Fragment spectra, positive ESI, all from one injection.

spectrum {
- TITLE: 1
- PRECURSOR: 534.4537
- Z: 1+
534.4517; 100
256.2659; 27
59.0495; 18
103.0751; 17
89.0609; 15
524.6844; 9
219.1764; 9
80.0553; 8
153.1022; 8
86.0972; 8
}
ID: Unknown. Elutes at 16.2 min.

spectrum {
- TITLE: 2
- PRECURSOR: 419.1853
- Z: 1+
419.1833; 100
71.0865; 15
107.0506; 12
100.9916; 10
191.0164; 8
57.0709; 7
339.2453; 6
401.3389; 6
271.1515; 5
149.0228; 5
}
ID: Tentative composition C24H28NaO5+. This ion alone may not settle the call. Elutes at 16.2 min.

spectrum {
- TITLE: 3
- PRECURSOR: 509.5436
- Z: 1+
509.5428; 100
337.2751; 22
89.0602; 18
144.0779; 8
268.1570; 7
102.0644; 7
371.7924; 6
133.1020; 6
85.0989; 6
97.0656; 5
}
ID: Not annotated. Elutes at 16.3 min.

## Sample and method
Sample origin: Mus musculus
Instrument: 6545 Q-TOF LC/MS
Sample: health: healthy; extract: chloroform-methanol-water (1:3:1); latitude and longitude as deposited: 40.00 N, 83.02 W; treatment: untreated control; material: bronchoalveolar lavage fluid
Study: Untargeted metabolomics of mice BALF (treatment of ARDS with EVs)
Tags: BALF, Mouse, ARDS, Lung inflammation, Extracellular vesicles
